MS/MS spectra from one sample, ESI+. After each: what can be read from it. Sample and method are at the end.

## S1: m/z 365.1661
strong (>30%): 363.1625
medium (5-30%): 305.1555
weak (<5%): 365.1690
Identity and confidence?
Ion formula probably C21H22N3O3+. The selected precursor is its M+1 isotope peak. RT 148 s.

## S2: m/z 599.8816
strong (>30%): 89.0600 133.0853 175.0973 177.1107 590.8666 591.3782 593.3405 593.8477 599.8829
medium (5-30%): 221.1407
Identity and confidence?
Small ions: 89.0600 C4H9O2+. Possible markers: 89.0600 (polyethylene glycol unit). RT 219 s.

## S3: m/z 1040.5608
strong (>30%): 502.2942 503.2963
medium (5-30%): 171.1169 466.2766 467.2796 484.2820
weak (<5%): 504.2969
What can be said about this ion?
Ion formula probably C52H86N3O14S2+. This ion alone may not settle the call. RT 256 s.
Peaks: 171.1169 C13H15+

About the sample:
Organism: Homo sapiens
Acquired on: maXis
Study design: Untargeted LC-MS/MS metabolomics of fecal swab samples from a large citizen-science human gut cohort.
Material: feces
Clinical group: unhealthy (not otherwise specified)
Extract: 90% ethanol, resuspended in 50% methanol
Title: AmericanGut3K dataset
Accession: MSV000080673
